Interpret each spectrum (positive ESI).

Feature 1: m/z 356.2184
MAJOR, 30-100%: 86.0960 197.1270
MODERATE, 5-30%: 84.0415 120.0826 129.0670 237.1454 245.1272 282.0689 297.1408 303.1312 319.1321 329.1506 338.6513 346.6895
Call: Best ion formula, uncertain: C17H30N3O5+. Elutes at 177 s.

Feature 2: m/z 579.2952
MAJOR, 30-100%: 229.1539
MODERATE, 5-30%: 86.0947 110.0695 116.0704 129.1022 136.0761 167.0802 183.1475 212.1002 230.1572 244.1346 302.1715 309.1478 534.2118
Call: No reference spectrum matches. No confident formula. Small ions: 136.0761 C8H10NO+, 116.0704 C5H10NO2+. Possible markers: 136.0761 (tyrosine immonium). Elutes at 171 s.

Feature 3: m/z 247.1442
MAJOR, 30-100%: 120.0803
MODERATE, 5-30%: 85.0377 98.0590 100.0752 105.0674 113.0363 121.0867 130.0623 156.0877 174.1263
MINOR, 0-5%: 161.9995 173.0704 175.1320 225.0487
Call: Best ion formula, uncertain: C14H19N2O2+. Elutes at 181 s.
Peak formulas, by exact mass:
  100.0752 = C5H10NO+ (loss of C9H9NO)
  120.0803 = C8H10N+ (loss of C6H9NO2)

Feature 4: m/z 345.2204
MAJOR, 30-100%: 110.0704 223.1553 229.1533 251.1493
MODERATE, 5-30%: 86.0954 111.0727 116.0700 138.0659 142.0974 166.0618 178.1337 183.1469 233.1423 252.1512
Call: Reads as magnesium adduct ion (MgC13H34N2O5Na+). Elutes at 164 s.

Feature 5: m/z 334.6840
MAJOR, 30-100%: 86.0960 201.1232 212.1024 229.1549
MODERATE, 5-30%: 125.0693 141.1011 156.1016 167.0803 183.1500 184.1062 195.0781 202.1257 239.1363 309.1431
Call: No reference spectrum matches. No confident formula. Small ions: 86.0960 C5H12N+. Possible markers: 86.0960 (leucine or isoleucine immonium). Elutes at 157 s.

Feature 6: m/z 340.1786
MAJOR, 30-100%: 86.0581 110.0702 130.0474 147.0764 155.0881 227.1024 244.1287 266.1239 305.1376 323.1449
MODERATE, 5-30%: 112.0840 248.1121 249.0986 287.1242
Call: Best ion formula, uncertain: C18H22N5O2+. A better scan would help confirm this. Elutes at 128 s.

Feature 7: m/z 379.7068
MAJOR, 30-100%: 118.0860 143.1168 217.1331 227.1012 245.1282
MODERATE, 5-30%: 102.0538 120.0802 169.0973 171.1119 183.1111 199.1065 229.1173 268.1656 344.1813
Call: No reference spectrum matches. No confident formula. Small ions: 120.0802 C8H10N+, 118.0860 C5H12NO2+. Possible markers: 120.0802 (phenylalanine immonium). Elutes at 166 s.

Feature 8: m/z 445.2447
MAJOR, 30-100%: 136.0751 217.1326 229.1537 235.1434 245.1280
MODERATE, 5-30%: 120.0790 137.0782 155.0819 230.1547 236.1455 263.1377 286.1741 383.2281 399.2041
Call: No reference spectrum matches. Ranked ion formulas (unconfirmed): C23H33N4O5+ 0.14. Neutral losses: C2H6O to 399.2041. Elutes at 186 s.

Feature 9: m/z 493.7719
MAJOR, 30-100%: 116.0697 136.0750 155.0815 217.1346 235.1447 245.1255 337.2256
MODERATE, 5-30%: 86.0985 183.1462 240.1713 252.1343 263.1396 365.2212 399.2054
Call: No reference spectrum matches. No confident formula. Small ions: 116.0697 C5H10NO2+. Elutes at 189 s.

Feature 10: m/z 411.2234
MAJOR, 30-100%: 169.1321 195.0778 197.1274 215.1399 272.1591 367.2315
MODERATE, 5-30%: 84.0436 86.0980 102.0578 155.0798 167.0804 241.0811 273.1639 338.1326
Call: Best ion formula, uncertain: C19H31N4O6+. A better scan would help confirm this. Elutes at 176 s.

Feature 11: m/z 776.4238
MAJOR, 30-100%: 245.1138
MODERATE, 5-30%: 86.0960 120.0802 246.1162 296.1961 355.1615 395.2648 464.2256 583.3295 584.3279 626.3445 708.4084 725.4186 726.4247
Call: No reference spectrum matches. No confident formula. Small ions: 120.0802 C8H10N+, 86.0960 C5H12N+. Possible markers: 86.0960 (leucine or isoleucine immonium). Elutes at 189 s.

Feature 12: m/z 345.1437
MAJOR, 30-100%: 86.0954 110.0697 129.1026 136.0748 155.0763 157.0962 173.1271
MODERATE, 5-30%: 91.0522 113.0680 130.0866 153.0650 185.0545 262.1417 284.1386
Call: Best ion formula, uncertain: C18H21N2O5+. A better scan would help confirm this. Elutes at 131 s.

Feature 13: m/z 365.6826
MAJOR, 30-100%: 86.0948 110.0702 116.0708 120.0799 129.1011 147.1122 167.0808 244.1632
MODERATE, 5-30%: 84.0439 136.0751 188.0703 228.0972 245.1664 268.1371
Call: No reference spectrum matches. No confident formula. Small ions: 147.1122 C6H15N2O2+, 120.0799 C8H10N+, 116.0708 C5H10NO2+, 84.0439 C4H6NO+. Possible markers: 120.0799 (phenylalanine immonium), 84.0439 (glutamate or glutamine fragment). Elutes at 147 s.

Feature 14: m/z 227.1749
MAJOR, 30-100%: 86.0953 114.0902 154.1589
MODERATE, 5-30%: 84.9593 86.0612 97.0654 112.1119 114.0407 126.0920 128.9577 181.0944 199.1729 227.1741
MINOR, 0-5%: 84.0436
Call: Best ion formula, uncertain: C12H23N2O2+. Elutes at 192 s.

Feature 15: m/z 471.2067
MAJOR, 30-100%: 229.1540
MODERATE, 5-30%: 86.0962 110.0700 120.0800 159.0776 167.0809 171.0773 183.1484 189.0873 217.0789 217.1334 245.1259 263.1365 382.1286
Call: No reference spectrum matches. No confident formula. Small ions: 120.0800 C8H10N+, 86.0962 C5H12N+. Possible markers: 120.0800 (phenylalanine immonium). Elutes at 172 s.

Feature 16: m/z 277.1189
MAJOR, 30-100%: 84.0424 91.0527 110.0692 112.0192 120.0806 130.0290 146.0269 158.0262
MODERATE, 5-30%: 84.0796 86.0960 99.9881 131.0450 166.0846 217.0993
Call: Best ion formula, uncertain: C14H17N2O4+. A better scan would help confirm this. Elutes at 127 s.

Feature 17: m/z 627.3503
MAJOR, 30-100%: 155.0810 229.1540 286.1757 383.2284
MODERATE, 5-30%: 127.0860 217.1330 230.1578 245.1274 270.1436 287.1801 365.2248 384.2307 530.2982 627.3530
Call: [M+H]+ of C32H46N6O7; probably Isoleucine, L-prolyl-phenylalanyl-prolylglycyl-prolyl-, CCC(C)C(NC(=O)C1CCCN1C(=O)CNC(=O)C1CCCN1C(=O)C(Cc1ccccc1)NC(=O)C1CCCN1)C(=O)O or a near isomer. Class: Polypeptides. Elutes at 165 s.
Ranked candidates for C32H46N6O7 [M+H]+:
  71% Isoleucine, L-prolyl-phenylalanyl-prolylglycyl-prolyl-, CCC(C)C(NC(=O)C1CCCN1C(=O)CNC(=O)C1CCCN1C(=O)C(Cc1ccccc1)NC(=O)C1CCCN1)C(=O)O
  3% CC(C)CC(NC(=O)C1CCCN1C(=O)CNC(=O)C1CCCN1C(=O)C(Cc1ccccc1)NC(=O)C1CCCN1)C(=O)O (in silico)
  26% other
Peak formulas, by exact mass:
  127.0860 = C6H11N2O+
  155.0810 = C7H11N2O2+
  217.1330 = C13H17N2O+
  229.1540 = C11H21N2O3+
  245.1274 = C14H17N2O2+
  286.1757 = C13H24N3O4+
  383.2284 = C18H31N4O5+
  530.2982 = C27H40N5O6+ (loss of C5H7NO)
  627.3530 = precursor

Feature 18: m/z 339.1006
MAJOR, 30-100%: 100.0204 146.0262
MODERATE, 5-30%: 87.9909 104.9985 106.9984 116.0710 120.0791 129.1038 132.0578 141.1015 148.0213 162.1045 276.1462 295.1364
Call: C15H19N2O5S+; most likely C15H18N2O5S as [M+H]+. No structure assigned. A better scan would help confirm this. Elutes at 177 s.
Peak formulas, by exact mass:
  106.9984 = C2H3O5+
  116.0710 = C5H10NO2+
  132.0578 = C9H8O+•
  141.1015 = C7H13N2O+ (loss of C8H6O4S)
  146.0262 = C5H8NO2S+ (loss of C10H11NO3)
  148.0213 = C8H6NS+ (loss of C7H13NO5)
  162.1045 = C11H14O+•

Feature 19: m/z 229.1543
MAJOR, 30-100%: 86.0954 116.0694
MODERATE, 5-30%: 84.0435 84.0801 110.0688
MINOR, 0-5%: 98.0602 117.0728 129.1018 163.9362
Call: The ion is C11H21N2O3+. A better scan would help confirm this. Elutes at 134 s.

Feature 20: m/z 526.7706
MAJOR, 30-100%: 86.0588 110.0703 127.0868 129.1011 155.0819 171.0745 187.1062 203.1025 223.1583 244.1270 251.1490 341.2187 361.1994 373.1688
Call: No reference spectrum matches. No confident formula. Small ions: 127.0868 C6H11N2O+. Elutes at 135 s.

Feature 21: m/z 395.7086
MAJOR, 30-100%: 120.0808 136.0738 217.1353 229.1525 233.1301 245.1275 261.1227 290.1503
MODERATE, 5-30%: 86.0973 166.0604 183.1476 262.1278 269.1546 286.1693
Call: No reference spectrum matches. No confident formula. Small ions: 120.0808 C8H10N+, 86.0973 C5H12N+. Possible markers: 120.0808 (phenylalanine immonium), 86.0973 (leucine or isoleucine immonium). Elutes at 178 s.

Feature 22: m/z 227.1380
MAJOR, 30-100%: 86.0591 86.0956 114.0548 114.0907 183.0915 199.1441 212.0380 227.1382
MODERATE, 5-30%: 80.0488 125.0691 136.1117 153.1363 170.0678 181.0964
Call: [M+H]+ of C11H18N2O3; probably cyclo(L-Leu-L-4-Hyp), CC(C)CC1NC(=O)C2CC(O)CN2C1=O or a near isomer. Elutes at 148 s.
Ranked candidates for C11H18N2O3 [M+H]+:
  26% cyclo(L-Leu-L-4-Hyp), CC(C)CC1NC(=O)C2CC(O)CN2C1=O
  13% CC(C)CC1NC(=O)C2C(O)CCN2C1=O
  5% CCC(C)C1NC(=O)C2CC(O)CN2C1=O
  56% other
Peak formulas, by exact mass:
  80.0488 = C5H6N+ (loss of C6H13NO3)
  86.0591 = C4H8NO+ (loss of C7H11NO2)
  86.0956 = C5H12N+ (loss of C6H7NO3)
  114.0548 = C5H8NO2+ (loss of C6H11NO)
  114.0907 = C6H12NO+ (loss of C5H7NO2)
  136.1117 = C9H14N+ (loss of C2H5NO3)
  170.0678 = C7H10N2O3+•
  181.0964 = C9H13N2O2+ (loss of C2H6O)
  199.1441 = C10H19N2O2+ (loss of CO)
  227.1382 = precursor

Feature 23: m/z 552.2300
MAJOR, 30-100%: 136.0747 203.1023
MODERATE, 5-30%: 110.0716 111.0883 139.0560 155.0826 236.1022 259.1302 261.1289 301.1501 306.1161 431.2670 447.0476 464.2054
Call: C24H34N5O10+; most likely C24H33N5O10 as [M+H]+. No structure assigned. Class: Polypeptides. A better scan would help confirm this. Elutes at 130 s.
Ranked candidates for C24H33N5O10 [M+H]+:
  49% CC(NC(=O)C(N)CC(=O)O)C(=O)NC(Cc1ccc(O)cc1)C(=O)N1CCCC1C(=O)NC(CO)C(=O)O
  51% other
Peak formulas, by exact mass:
  110.0716 = C5H8N3+
  203.1023 = C8H15N2O4+
  236.1022 = C11H14N3O3+
  259.1302 = C11H19N2O5+
  261.1289 = C19H17O+
  464.2054 = C22H30N3O8+ (loss of C2H4N2O2)

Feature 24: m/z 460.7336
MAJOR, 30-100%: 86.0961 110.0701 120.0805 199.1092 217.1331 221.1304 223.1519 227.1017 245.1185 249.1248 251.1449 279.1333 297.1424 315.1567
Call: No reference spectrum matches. No confident formula. Small ions: 120.0805 C8H10N+, 86.0961 C5H12N+. Possible markers: 120.0805 (phenylalanine immonium), 86.0961 (leucine or isoleucine immonium). Elutes at 165 s.

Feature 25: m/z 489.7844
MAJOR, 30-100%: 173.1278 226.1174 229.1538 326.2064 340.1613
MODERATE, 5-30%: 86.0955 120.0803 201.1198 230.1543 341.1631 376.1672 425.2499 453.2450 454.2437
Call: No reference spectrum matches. No confident formula. Small ions: 120.0803 C8H10N+, 86.0955 C5H12N+. Possible markers: 86.0955 (leucine or isoleucine immonium). Elutes at 168 s.

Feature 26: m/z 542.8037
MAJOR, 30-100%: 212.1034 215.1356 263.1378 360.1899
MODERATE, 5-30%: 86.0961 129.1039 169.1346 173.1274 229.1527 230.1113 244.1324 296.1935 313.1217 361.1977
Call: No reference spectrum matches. No confident formula. Small ions: 86.0961 C5H12N+. Possible markers: 86.0961 (leucine or isoleucine immonium). Elutes at 179 s.

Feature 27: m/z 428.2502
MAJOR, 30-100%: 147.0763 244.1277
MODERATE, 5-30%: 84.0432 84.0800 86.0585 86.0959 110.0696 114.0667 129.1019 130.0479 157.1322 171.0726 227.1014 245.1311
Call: C19H34N5O6+; most likely C19H33N5O6 as [M+H]+. No structure assigned. Class: Polypeptides. A better scan would help confirm this. Elutes at 134 s.
Ranked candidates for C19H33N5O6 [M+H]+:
  11% CCC(C)C(NC(=O)C(C)N)C(=O)N1CCCC1C(=O)NC(CCC(N)=O)C(=O)O (in silico)
  7% CC(C)CC(NC(=O)C(C)N)C(=O)N1CCCC1C(=O)NC(CCC(N)=O)C(=O)O (in silico)
  82% other
Peak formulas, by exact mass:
  84.0800 = C5H10N+
  86.0959 = C5H12N+
  114.0667 = C4H8N3O+
  129.1019 = C6H13N2O+
  147.0763 = C5H11N2O3+
  244.1277 = C10H18N3O4+ (loss of C9H16N2O2)

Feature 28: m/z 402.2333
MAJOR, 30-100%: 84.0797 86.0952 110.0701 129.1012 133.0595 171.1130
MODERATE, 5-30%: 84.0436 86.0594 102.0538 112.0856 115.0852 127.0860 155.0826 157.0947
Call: C17H32N5O6+; most likely C17H31N5O6 as [M+H]+. No structure assigned. A better scan would help confirm this. Elutes at 136 s.
Peak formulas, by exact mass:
  84.0436 = C4H6NO+
  86.0594 = C4H8NO+
  127.0860 = C6H11N2O+
  171.1130 = C8H15N2O2+

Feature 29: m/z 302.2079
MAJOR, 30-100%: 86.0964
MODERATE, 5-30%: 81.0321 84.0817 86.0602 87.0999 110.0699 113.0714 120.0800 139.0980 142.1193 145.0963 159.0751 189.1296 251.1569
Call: Best ion formula, uncertain: C14H28N3O4+. A better scan would help confirm this. Elutes at 129 s.
Ranked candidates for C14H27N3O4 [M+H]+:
  11% Leu-Gly-Ile, CCC(C)C(NC(=O)CNC(=O)C(N)CC(C)C)C(=O)O
  7% Gly-Ile-Ile, CCC(C)C(NC(=O)C(NC(=O)CN)C(C)CC)C(=O)O
  7% Leu-Ile-Gly, CCC(C)C(NC(=O)C(N)CC(C)C)C(=O)NCC(=O)O
  6% Ile-Gly-Ile, CCC(C)C(N)C(=O)NCC(=O)NC(C(=O)O)C(C)CC
  4% CC(C)CC(N)C(=O)NCC(=O)NC(CC(C)C)C(=O)O
  65% other
Peak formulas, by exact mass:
  81.0321 = C3H3N3+•
  84.0817 = C5H10N+
  86.0602 = C4H8NO+
  86.0964 = C5H12N+
  113.0714 = C5H9N2O+ (loss of C9H19NO3)
  120.0800 = C8H10N+ (loss of C6H18N2O4)
  145.0963 = C6H13N2O2+ (loss of C8H15NO2)

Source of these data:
Source: Cutibacterium acnes
Instrument: maXis
Extract: methanol
Time: 72 h anaerobic incubation
Method: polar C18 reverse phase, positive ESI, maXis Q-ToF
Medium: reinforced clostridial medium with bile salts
Material: bacterial culture
Strain: Propionibacterium acnes HL059PA2
Project: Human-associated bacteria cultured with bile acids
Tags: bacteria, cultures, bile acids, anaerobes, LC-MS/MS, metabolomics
